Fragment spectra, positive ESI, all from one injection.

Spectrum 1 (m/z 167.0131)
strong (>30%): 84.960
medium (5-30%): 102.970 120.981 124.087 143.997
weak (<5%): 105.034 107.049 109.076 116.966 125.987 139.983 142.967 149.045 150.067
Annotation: Probably not a sample metabolite as such: calcium adduct ion, CaC5H7N2O2+. RT 81 s.

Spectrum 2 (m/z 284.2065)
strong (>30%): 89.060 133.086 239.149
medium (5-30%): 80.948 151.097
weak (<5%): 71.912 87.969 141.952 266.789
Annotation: Ion C12H30NO6+, likely [M+NH4]+ of C12H26O6; structure open. Class: Organooxygen compounds. RT 87 s.
Peak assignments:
  m/z 89.060 C4H9O2+ (C8H21NO4 lost)
  m/z 133.086 C6H13O3+ (C6H17NO3 lost)
  m/z 151.097 C6H15O4+ (C6H15NO2 lost)
  m/z 239.149 C10H23O6+ (C2H7N lost)
Chance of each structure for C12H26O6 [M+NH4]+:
  3,6,9,12,15-Pentaoxaheptadecan-1-ol, CCOCCOCCOCCOCCOCCO (0.28)
  something else (0.72)

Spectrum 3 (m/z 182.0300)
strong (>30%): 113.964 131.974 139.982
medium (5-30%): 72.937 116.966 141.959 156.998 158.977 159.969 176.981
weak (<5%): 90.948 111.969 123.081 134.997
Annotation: Likely inorganic or metal-containing ion. RT 102 s.

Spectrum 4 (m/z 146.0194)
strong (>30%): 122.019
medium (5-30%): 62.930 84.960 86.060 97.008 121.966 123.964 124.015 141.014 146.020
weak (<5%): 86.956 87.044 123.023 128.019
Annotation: Candidate ion formulas, none certain: C3H4N3O4+ (score 0.16, explains 17%). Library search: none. RT 83 s.

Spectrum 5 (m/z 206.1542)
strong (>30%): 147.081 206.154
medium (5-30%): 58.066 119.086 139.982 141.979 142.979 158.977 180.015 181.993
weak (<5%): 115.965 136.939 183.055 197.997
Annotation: Losses from the precursor: C3H9N to 147.081. Candidate ion formulas, none certain: C13H20NO+ (score 0.59, explains 39%). The first would be C13H19NO as [M+H]+. Assuming C13H20NO+: peaks explained: 147.081 C10H11O+, 119.086 C9H11+, 58.066 C3H8N+. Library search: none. RT 101 s.

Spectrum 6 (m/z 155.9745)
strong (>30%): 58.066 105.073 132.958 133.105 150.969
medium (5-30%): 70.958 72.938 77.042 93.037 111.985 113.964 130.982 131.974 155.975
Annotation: Losses from the precursor: C2H2O to 113.964, CO2 to 111.985. No formula scored well. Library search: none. RT 82 s.

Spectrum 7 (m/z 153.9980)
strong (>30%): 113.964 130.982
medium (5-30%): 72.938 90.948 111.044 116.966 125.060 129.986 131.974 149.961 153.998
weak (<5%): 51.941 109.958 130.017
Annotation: Likely inorganic or metal-containing ion. RT 64 s.

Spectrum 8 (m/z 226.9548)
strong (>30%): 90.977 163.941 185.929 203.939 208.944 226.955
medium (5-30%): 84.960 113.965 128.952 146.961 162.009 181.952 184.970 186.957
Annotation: Likely inorganic or metal-containing ion. RT 53 s.

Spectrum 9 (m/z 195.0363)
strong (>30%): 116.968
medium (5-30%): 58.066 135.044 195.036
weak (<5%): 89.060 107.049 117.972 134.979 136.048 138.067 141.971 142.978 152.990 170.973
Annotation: Likely inorganic or metal-containing ion. RT 89 s.

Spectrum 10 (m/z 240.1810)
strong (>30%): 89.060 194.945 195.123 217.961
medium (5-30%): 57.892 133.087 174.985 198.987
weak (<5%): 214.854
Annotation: Ion C10H26NO5+, likely [M+NH4]+ of C10H22O5; structure open. RT 84 s.
Peak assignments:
  m/z 89.060 C4H9O2+ (C6H17NO3 lost)
  m/z 195.123 C8H19O5+ (C2H7N lost)
Chance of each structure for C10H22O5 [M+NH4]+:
  3,6,9,12-Tetraoxatetradecan-1-ol, CCOCCOCCOCCOCCO (0.48)
  something else (0.52)

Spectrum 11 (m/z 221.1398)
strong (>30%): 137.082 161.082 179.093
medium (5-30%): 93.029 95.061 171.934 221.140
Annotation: Losses from the precursor: C3H6 to 179.093. Candidate ion formulas, none certain: C11H17N4O+ (score 0.69, explains 84%). Assuming C11H17N4O+: peaks explained: 179.093 C8H11N4O+, 161.082 C8H9N4+, 137.082 C6H9N4+, 95.061 C5H7N2+. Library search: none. RT 22 s.

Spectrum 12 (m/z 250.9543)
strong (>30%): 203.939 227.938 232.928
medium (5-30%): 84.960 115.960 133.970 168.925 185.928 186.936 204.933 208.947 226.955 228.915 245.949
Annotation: Likely inorganic or metal-containing ion. RT 73 s.

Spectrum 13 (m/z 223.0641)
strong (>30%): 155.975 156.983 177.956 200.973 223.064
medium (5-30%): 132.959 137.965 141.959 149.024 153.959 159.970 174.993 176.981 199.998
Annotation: Likely inorganic or metal-containing ion. This scan alone may not settle the call. RT 67 s.

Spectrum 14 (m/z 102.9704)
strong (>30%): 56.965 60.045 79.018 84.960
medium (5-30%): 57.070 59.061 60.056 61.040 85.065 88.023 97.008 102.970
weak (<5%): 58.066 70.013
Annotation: Probably not a sample metabolite as such: calcium adduct ion, CaC2H2NNa+. RT 78 s.

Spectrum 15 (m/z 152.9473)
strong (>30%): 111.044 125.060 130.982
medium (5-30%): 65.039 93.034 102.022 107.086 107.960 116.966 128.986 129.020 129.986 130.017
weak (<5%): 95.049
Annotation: No formula scored well. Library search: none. RT 68 s.

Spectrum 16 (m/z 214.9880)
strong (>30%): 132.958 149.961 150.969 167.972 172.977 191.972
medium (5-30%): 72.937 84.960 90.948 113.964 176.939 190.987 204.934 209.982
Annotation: Likely inorganic or metal-containing ion. RT 53 s.

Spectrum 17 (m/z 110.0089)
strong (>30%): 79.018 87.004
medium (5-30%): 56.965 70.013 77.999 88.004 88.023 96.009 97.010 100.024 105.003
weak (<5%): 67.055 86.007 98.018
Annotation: Probably not a sample metabolite as such: magnesium adduct ion, MgC3H4NO2+. RT 82 s.

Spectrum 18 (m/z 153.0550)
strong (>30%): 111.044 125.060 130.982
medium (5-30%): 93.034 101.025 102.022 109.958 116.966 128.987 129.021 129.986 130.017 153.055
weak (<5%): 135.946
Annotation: Losses from the precursor: CO to 125.060, C2H2O to 111.044. No formula scored well. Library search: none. RT 76 s.

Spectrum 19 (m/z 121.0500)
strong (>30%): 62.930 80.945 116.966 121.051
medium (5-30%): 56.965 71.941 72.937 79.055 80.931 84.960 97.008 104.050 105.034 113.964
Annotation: No formula scored well. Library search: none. RT 47 s.

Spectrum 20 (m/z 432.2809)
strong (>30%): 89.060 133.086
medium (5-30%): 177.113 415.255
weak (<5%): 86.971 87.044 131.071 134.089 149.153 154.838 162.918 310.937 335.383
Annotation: [M+NH4]+ of C18H38O10, probably Nonaethylene glycol, OCCOCCOCCOCCOCCOCCOCCOCCOCCO. RT 105 s.
Peak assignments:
  m/z 89.060 C4H9O2+
  m/z 133.086 C6H13O3+
  m/z 177.113 C8H17O4+
  m/z 415.255 C18H39O10+ (NH3 lost)
Chance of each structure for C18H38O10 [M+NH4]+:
  Nonaethylene glycol, OCCOCCOCCOCCOCCOCCOCCOCCOCCO (0.87)
  something else (0.13)

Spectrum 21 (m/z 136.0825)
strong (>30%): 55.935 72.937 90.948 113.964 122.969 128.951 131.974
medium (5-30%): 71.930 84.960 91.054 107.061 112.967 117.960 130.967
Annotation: No formula scored well. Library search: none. RT 47 s.

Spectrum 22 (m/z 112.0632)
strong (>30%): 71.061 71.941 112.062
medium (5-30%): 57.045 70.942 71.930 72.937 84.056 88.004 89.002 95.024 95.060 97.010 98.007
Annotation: No formula scored well. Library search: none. RT 47 s.

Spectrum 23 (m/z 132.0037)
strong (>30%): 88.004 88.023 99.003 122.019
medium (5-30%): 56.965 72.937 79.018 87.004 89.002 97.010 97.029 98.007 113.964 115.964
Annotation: No formula scored well. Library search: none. RT 113 s.

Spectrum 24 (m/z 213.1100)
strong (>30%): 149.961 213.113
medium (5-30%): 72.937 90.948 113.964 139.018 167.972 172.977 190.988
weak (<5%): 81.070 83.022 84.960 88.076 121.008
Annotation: Likely inorganic or metal-containing ion. RT 89 s.

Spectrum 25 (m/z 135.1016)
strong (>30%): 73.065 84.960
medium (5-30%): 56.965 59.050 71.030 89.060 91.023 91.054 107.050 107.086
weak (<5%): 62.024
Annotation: [M+H]+ of C6H14O3; best candidate, uncertain: 2-(2-Ethoxyethoxy)ethanol, CCOCCOCCO. This spectrum alone may not be enough to confirm it. RT 93 s.
Peak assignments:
  m/z 59.050 C3H7O+ (C3H8O2 lost)
  m/z 73.065 C4H9O+ (C2H6O2 lost)
  m/z 89.060 C4H9O2+ (C2H6O lost)
Chance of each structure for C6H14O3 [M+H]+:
  2-(2-Ethoxyethoxy)ethanol, CCOCCOCCO (0.55)
  something else (0.45)

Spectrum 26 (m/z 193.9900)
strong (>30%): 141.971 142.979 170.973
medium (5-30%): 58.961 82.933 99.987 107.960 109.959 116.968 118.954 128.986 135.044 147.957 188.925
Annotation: Likely inorganic or metal-containing ion. RT 53 s.

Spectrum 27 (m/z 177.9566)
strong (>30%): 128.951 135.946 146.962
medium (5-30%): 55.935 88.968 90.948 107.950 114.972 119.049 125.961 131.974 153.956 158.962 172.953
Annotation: Likely inorganic or metal-containing ion. RT 61 s.

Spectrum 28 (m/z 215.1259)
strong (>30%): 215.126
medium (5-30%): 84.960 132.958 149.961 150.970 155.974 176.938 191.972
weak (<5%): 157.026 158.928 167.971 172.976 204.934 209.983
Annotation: Likely inorganic or metal-containing ion. RT 105 s.

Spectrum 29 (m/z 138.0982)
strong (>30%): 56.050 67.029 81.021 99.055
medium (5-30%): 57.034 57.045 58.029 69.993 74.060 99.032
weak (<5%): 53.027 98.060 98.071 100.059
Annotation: No formula scored well. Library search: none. RT 29 s.

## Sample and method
MS platform: Q-Exactive plus
Run details: run type: blank; method: MS1 resolution 35K, TOP4
Study: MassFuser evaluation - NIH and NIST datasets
